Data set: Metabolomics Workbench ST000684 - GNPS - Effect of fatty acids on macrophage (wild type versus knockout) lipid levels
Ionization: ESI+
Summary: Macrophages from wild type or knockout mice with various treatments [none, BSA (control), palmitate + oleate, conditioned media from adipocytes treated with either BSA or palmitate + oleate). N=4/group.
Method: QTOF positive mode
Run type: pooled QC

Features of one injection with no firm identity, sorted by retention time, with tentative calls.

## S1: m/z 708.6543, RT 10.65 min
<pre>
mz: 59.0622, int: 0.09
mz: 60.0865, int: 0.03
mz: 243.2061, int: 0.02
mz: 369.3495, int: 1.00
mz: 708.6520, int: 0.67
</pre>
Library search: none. Tentative formulas, best first: C44H86NO5+ 0.21.

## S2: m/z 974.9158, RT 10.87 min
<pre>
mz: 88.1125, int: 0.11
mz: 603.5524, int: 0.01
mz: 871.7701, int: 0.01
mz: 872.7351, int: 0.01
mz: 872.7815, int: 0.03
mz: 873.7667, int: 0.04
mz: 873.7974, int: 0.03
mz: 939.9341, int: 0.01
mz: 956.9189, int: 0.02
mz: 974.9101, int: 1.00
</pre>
Tentative composition C62H120NO6+. Class: Glycerolipids. A better scan would help confirm this. Estimated probability 0.88.

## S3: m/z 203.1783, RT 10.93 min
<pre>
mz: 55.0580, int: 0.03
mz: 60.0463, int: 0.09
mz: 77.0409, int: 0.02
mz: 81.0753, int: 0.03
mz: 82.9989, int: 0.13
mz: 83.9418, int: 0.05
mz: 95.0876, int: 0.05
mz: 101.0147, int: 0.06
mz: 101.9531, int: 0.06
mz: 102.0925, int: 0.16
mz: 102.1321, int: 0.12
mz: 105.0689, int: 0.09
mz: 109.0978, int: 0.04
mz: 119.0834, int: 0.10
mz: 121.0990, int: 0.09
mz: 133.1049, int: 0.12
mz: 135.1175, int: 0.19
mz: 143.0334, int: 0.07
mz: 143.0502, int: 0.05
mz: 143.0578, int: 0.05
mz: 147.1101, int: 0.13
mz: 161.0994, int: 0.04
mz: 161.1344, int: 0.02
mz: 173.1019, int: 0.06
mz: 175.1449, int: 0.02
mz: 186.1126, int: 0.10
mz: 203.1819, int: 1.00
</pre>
The ion at 102.0925 would be the monomer if this is a proton-bound dimer. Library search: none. Formula: undetermined. By mass alone: 135.1175 C10H15+, 105.0689 C8H9+.

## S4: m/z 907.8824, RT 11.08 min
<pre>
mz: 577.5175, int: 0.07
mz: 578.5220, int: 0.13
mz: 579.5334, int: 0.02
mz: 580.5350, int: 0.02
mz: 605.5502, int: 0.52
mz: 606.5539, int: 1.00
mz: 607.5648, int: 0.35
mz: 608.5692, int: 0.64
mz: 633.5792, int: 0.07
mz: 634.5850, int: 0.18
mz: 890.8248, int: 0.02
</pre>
Tentative composition C57H115N2O5+. This ion alone may not settle the call. Estimated probability 0.75.

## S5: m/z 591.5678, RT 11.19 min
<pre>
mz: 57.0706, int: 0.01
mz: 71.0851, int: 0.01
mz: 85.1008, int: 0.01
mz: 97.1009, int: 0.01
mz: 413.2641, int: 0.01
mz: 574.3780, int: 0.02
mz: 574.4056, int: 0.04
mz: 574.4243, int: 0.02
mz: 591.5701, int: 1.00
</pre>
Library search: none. Formula: undetermined. By mass alone: 97.1009 C7H13+, 71.0851 C5H11+, 57.0706 C4H9+.

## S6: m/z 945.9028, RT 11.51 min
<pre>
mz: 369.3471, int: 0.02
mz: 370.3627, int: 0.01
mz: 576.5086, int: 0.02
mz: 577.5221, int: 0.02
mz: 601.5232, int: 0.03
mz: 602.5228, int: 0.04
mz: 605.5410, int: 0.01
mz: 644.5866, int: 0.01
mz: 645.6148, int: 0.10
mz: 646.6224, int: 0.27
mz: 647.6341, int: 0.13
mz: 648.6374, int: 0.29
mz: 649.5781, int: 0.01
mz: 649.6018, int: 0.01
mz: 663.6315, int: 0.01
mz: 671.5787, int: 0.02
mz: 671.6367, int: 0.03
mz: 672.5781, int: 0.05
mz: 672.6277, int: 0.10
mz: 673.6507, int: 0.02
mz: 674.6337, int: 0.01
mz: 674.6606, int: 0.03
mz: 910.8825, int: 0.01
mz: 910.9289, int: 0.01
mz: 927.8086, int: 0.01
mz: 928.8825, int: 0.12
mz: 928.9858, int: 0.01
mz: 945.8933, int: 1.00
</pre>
Tentative composition C61H118NO5+. The selected precursor is its M+1 isotope peak. Estimated probability 0.75.

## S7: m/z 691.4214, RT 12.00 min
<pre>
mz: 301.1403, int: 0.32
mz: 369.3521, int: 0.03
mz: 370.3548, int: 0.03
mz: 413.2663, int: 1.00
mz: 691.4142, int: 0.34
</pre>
Tentative composition C40H60NaO8+. Estimated probability 0.68.

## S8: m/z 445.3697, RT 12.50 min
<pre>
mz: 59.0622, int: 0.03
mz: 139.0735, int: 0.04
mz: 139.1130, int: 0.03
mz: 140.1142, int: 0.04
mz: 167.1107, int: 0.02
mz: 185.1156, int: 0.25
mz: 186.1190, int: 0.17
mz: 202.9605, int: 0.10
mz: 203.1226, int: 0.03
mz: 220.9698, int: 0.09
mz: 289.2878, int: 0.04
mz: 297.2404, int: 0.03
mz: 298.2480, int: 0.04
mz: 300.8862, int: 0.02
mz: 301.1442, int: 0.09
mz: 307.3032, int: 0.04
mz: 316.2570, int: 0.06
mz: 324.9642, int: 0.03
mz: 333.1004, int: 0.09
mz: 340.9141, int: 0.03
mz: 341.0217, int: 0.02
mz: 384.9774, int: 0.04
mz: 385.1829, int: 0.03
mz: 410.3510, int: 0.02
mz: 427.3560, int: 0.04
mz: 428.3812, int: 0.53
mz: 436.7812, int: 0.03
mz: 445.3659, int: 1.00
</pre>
Tentative composition C29H49O3+. The call may need more than this one scan.
